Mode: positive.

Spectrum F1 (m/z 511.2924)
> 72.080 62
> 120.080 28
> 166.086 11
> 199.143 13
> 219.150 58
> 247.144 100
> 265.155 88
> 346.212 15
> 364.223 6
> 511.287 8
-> Likely Bilaid A, CC(C)C(NC(=O)C(N)Cc1ccccc1)C(=O)NC(C(=O)NC(Cc1ccccc1)C(=O)O)C(C)C or a close isomer (C28H38N4O5, [M+H]+). RT 5.0 min.
Assigned peaks: m/z 72.080 C4H10N+ | m/z 120.080 C8H10N+ | m/z 166.086 C9H12NO2+ | m/z 199.143 C10H19N2O2+ | m/z 219.150 C13H19N2O+ | m/z 247.144 C14H19N2O2+ | m/z 265.155 C14H21N2O3+ | m/z 346.212 C19H28N3O3+ | m/z 511.287 C28H39N4O5+ precursor
Candidates for C28H38N4O5 [M+H]+, with the chance of each: Bilaid A, CC(C)C(NC(=O)C(N)Cc1ccccc1)C(=O)NC(C(=O)NC(Cc1ccccc1)C(=O)O)C(C)C: 71% | not listed: 29%

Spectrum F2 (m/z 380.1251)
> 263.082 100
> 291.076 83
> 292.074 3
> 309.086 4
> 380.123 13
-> Ion C20H18N3O5+, likely [M+H]+ of C20H17N3O5; structure open. RT 5.0 min.
Assigned peaks: m/z 263.082 C16H11N2O2+ | m/z 291.076 C17H11N2O3+ (C3H7NO2 lost) | m/z 309.086 C17H13N2O4+ (C3H5NO lost) | m/z 380.123 C20H18N3O5+ precursor
Candidates for C20H17N3O5 [M+H]+, with the chance of each: CC(NC(=O)CN1C(=O)c2ccccc2N2C(=O)c3ccccc3C12)C(=O)O (in silico): 13% | CC(NC(=O)c1cccc(Nc2c(Nc3ccccc3)c(=O)c2=O)c1)C(=O)O: 6% | COC(=O)CNC(=O)CN1C(=O)c2ccccc2N2C(=O)c3ccccc3C12: 5% | not listed: 76%

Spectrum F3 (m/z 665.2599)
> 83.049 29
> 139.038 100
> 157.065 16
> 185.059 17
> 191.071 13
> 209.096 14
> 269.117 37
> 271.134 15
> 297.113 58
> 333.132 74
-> The ion at 333.132 would be the monomer if this is a proton-bound dimer. Ranked ion formulas (unconfirmed): C36H41O12+ 0.12. RT 5.3 min.

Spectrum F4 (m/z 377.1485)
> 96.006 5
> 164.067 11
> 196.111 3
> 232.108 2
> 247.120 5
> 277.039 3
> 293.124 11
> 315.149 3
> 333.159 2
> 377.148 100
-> Best ion formula, uncertain: C20H22N2NaO4+. RT 5.3 min.
Assigned peaks: m/z 96.006 C2H3NNaO2+ | m/z 164.067 C7H11NNaO2+ | m/z 196.111 C14H14N+ | m/z 232.108 C15H15NNa+ | m/z 247.120 C15H16N2Na+ | m/z 293.124 C16H18N2NaO2+ (C4H4O2 lost) | m/z 377.148 C20H22N2NaO4+ precursor

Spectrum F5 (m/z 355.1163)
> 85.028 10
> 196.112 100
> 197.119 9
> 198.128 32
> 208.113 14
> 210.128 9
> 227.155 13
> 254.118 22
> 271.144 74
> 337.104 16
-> The ion is C18H20NaO6+. Another ion of the same compound would help confirm this. Much of the strong signal is not assigned to this ion. RT 5.3 min.

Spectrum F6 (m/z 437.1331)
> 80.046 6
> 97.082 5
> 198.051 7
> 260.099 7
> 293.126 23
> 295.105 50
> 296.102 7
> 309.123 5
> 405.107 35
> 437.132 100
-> Ion C21H22N2NaO7+, likely [M+Na]+ of C21H22N2O7; structure open. A better scan would help confirm this. RT 5.4 min.
Assigned peaks: m/z 80.046 C3H7NNa+ | m/z 198.051 C10H9NNaO2+ | m/z 296.102 C19H15NNaO+ | m/z 309.123 C18H17N2O3+ | m/z 405.107 C20H18N2NaO6+ (CH4O lost) | m/z 437.132 C21H22N2NaO7+ precursor

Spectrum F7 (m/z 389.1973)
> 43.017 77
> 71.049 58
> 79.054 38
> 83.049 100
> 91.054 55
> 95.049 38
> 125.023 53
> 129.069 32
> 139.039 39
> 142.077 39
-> Tentatively 7-desmethylcitreoviridin, COc1cc(=O)oc(C=CC=CC=CC=CC2(C)OC(C)C(C)(O)C2O)c1C (C22H28O6, [M+H]+). RT 5.7 min.
Assigned peaks: m/z 43.017 C2H3O+ | m/z 71.049 C4H7O+ | m/z 79.054 C6H7+ | m/z 83.049 C5H7O+ | m/z 91.054 C7H7+ | m/z 95.049 C6H7O+ | m/z 125.023 C6H5O3+ | m/z 129.069 C10H9+ | m/z 139.039 C7H7O3+ | m/z 142.077 C11H10+•
Candidates for C22H28O6 [M+H]+, with the chance of each: 7-desmethylcitreoviridin, COc1cc(=O)oc(C=CC=CC=CC=CC2(C)OC(C)C(C)(O)C2O)c1C: 55% | COc1cc(=O)oc(C=CC=CC=CC(C)=CC2(C)OCC(C)(O)C2O)c1C: 12% | Cc1cc(C)c(=O)oc1C=CC=CC=CC1OC2(C)C(C)OC(C)(C1O)C2O (in silico): 3% | not listed: 30%

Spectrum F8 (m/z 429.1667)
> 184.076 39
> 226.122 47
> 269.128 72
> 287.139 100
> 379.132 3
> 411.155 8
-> Ranked ion formulas (unconfirmed): C22H25N2O7+ 0.60. If right, neutral C22H24N2O7, [M+H]+. If C22H25N2O7+: main product ions: 411.155 C22H23N2O6+, 287.139 C16H19N2O3+, 269.128 C16H17N2O2+, 226.122 C15H16NO+, 184.076 C12H10NO+. RT 5.9 min.

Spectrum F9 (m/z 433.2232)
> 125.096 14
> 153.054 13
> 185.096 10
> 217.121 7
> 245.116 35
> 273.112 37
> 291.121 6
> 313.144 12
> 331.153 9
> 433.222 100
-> Best ion formula, uncertain: C24H33O7+. RT 5.9 min.
Assigned peaks: m/z 125.096 C8H13O+ | m/z 153.054 C8H9O3+ | m/z 185.096 C13H13O+ | m/z 217.121 C14H17O2+ | m/z 245.116 C15H17O3+ | m/z 273.112 C16H17O4+ | m/z 291.121 C16H19O5+ | m/z 313.144 C19H21O4+ | m/z 331.153 C19H23O5+ | m/z 433.222 C24H33O7+ precursor

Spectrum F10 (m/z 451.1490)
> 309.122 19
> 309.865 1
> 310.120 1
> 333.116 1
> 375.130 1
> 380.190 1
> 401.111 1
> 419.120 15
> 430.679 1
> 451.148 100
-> Best ion formula, uncertain: C22H24N2NaO7+. RT 6.0 min.
Assigned peaks: m/z 310.120 C20H17NNaO+ | m/z 375.130 C20H20N2NaO4+ (C2H4O3 lost) | m/z 419.120 C21H20N2NaO6+ (CH4O lost) | m/z 451.148 C22H24N2NaO7+ precursor

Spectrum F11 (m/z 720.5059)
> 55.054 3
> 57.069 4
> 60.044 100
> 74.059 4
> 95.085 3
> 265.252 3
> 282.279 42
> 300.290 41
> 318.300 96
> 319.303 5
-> Fragments with one fitting formula: 60.044 C2H6NO+. Ranked ion formulas (unconfirmed): C41H70NO9+ 0.34. RT 6.5 min.

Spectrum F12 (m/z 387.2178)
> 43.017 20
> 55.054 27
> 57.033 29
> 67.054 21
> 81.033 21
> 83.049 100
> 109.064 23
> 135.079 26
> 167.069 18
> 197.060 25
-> Ion C23H31O5+, likely [M+H]+ of C23H30O5; structure open. RT 6.7 min.
Assigned peaks: m/z 43.017 C2H3O+ | m/z 55.054 C4H7+ | m/z 57.033 C3H5O+ | m/z 67.054 C5H7+ | m/z 81.033 C5H5O+ | m/z 83.049 C5H7O+ | m/z 109.064 C7H9O+ | m/z 135.079 C9H11O+ | m/z 167.069 C9H11O3+ | m/z 197.060 C13H9O2+

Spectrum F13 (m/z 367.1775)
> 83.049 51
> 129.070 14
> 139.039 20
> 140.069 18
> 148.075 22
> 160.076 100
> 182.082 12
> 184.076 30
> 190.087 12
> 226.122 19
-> Fragments with one fitting formula: 129.070 C10H9+. Ranked ion formulas (unconfirmed): C20H23N4O3+ 0.38. RT 6.8 min.

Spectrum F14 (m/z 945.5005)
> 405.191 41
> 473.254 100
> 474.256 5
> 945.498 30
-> Ion C54H73O14+, likely [2M+H]+ of C27H36O7; structure open. Another ion of the same compound would help confirm this. RT 6.9 min.
Assigned peaks: m/z 405.191 C22H29O7+ | m/z 473.254 C27H37O7+ | m/z 945.498 C54H73O14+ precursor

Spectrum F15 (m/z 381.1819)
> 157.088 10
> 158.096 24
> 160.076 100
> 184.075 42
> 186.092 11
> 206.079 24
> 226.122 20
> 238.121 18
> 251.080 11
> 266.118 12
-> Fragments with one fitting formula: 158.096 C11H12N+. Ranked ion formulas (unconfirmed): C14H29N4O6S+ 0.10. RT 7.0 min.

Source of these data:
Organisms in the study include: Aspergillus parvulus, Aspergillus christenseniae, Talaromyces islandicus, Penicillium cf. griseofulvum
Mass spectrometer: 6545 Q-TOF LC/MS
Study design: Screening of filamentous fungi for production of quinones (toluquinone, terreic acid, anthraquinones) on several agar and liquid media. Extracts of colonies, agar or supernatant were analysed by UHPLC-DAD-QTOF MS to see which strains and media yield the quinones.
Title: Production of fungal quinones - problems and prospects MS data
Tags: Penicillium, quinones, toluquinone, terreic acid, anthraquinones
Repository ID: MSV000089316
